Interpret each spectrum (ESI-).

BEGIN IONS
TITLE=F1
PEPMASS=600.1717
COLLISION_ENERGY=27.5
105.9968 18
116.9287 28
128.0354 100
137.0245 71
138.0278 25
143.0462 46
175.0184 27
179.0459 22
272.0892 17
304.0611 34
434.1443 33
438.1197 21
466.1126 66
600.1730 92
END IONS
Precursor loses C6H10O5 to 438.1197. Low-mass fragments fit 143.0462 C5H7N2O3-, 128.0354 C5H6NO3-.

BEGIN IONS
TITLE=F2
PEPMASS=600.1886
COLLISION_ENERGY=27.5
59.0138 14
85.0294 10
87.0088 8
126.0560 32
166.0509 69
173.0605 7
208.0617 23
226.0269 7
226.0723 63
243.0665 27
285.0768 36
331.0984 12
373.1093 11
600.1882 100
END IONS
Tentative formulas, best first: C33H30NO10- 0.72; C21H34N3O17- 0.23. Top candidate: [M-H]- of C33H31NO10. Assuming C33H30NO10-: main product ions: 373.1093 C23H17O5-, 331.0984 C21H15O4-, 285.0768 C16H13O5-, 243.0665 C14H11O4-, 226.0723 C10H12NO5-, 208.0617 C10H10NO4-, 173.0605 C11H9O2-, 166.0509 C8H8NO3-, 126.0560 C6H8NO2-, 87.0088 C3H3O3-, 85.0294 C4H5O2-, 59.0138 C2H3O2-.

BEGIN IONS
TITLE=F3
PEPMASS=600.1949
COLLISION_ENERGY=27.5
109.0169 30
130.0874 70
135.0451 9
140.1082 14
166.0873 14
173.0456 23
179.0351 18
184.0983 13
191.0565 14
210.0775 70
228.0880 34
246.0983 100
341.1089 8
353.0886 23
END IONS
Tentative formulas, best first: C26H34NO15- 0.59. Top candidate: [M-H]- of C26H35NO15. Assuming C26H34NO15-: assigned ions: 353.0886 C16H17O9-, 341.1089 C12H21O11-, 246.0983 C10H16NO6-, 228.0880 C10H14NO5-, 210.0775 C10H12NO4-, 191.0565 C7H11O6-, 184.0983 C9H14NO3-, 179.0351 C9H7O4-, 173.0456 C7H9O5-, 166.0873 C9H12NO2-, 140.1082 C8H14NO-, 135.0451 C8H7O2-, 130.0874 C6H12NO2-.

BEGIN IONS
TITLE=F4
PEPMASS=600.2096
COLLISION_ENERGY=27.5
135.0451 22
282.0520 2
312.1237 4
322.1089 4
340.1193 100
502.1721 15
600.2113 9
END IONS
Tentative formulas, best first: C30H34NO12- 0.57; C31H38NO7S2- 0.23. Top candidate: [M-H]- of C30H35NO12. Assuming C30H34NO12-: fragment formulas: 502.1721 C25H28NO10-, 340.1193 C19H18NO5-, 322.1089 C19H16NO4-, 135.0451 C8H7O2-.

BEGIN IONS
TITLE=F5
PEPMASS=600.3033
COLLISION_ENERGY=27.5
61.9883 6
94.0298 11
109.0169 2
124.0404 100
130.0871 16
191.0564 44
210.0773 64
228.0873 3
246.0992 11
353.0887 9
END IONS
Tentative formulas, best first: C29H46NO12- 0.81. Assuming C29H46NO12-: assigned ions: 353.0887 C16H17O9-, 246.0992 C10H16NO6-, 210.0773 C10H12NO4-, 191.0564 C7H11O6-, 130.0871 C6H12NO2-, 124.0404 C6H6NO2-, 94.0298 C5H4NO-.

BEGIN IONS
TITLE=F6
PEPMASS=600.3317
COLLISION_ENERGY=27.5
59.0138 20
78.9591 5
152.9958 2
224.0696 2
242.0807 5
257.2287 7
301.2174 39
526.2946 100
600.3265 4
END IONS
Tentative formulas, best first: C30H51NO9P- 0.59. Top candidate: [M-H]- of C30H52NO9P. Assuming C30H51NO9P-: fragment formulas: 526.2946 C27H45NO7P-, 301.2174 C20H29O2-, 257.2287 C19H29-, 242.0807 C7H17NO6P-, 78.9591 O3P-, 59.0138 C2H3O2-.

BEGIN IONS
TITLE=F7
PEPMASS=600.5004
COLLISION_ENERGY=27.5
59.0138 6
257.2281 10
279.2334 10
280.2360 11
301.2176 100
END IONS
Tentative formulas, best first: C38H66NO4- 0.86. Assuming C38H66NO4-: peaks explained: 301.2176 C20H29O2-, 279.2334 C18H31O2-, 257.2281 C19H29-, 59.0138 C2H3O2-.

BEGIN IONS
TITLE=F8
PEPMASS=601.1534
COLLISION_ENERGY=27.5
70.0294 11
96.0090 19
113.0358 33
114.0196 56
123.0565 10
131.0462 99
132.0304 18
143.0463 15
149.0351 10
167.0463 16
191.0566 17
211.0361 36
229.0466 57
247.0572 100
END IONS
Low-mass fragments fit 143.0463 C5H7N2O3-, 123.0565 C6H7N2O-, 114.0196 C4H4NO3-, 113.0358 C4H5N2O2-, 96.0090 C4H2NO2-, 70.0294 C3H4NO-. Tentative formulas, best first: C24H29N2O16- 0.17.

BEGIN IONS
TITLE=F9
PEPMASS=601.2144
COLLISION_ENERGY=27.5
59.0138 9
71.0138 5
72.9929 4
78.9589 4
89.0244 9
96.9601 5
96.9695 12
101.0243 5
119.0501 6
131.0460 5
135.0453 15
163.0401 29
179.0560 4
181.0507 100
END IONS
Likely formula C27H38O15 ([M-H]-, ion C27H37O15-). (p = 0.86).
Peak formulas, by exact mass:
181.0507 C9H9O4-
179.0560 C6H11O6-
163.0401 C9H7O3-
135.0453 C8H7O2-
119.0501 C8H7O-
101.0243 C4H5O3-
89.0244 C3H5O3-
71.0138 C3H3O2-
59.0138 C2H3O2-

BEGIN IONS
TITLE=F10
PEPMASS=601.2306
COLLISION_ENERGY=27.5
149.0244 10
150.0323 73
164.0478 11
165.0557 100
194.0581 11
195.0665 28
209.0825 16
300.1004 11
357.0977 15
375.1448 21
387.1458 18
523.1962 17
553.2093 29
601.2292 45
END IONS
Tentative formulas, best first: C31H37O12- 0.34.

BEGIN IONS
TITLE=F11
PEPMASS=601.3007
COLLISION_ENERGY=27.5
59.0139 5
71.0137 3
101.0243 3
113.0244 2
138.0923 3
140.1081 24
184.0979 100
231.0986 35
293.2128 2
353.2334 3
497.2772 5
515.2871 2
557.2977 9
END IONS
Low-mass fragments fit 140.1081 C8H14NO-, 59.0139 C2H3O2-.

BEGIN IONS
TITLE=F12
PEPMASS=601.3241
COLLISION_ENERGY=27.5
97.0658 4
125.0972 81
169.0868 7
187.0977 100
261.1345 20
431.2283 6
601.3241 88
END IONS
Best ion formula, uncertain: C30H49O12-.
Peak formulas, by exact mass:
601.3241 C30H49O12- (precursor)
431.2283 C21H35O9-
261.1345 C12H21O6-
187.0977 C9H15O4-
169.0868 C9H13O3-
125.0972 C8H13O-

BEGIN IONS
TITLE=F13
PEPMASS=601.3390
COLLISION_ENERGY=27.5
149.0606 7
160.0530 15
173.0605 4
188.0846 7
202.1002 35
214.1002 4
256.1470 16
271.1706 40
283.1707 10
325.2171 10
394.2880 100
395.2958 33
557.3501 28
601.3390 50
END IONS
Precursor loses CO2 to 557.3501. Tentative formulas, best first: C34H49O9- 0.79. Top candidate: [M-H]- of C34H50O9. Assuming C34H49O9-: fragments: 557.3501 C33H49O7-, 395.2958 C27H39O2-, 325.2171 C22H29O2-, 283.1707 C19H23O2-, 271.1706 C18H23O2-, 173.0605 C11H9O2-, 149.0606 C9H9O2-.

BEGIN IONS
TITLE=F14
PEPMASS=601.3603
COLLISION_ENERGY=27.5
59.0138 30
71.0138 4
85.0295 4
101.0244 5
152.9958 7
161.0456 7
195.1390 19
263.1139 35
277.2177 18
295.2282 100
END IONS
Tentative formulas, best first: C31H53O11- 0.74; C32H49N4O7- 0.19. Assuming C31H53O11-: peaks explained: 295.2282 C18H31O3-, 277.2177 C18H29O2-, 263.1139 C11H19O7-, 195.1390 C12H19O2-, 161.0456 C6H9O5-, 101.0244 C4H5O3-, 85.0295 C4H5O2-, 71.0138 C3H3O2-, 59.0138 C2H3O2-.

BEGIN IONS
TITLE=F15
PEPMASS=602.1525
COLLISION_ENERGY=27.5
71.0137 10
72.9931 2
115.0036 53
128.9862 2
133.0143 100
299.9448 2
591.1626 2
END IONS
Low-mass fragments fit 115.0036 C4H3O4-, 71.0137 C3H3O2-.

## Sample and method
Organism listed for the study: Coptis chinensis
Instrument: Q Exactive
Title: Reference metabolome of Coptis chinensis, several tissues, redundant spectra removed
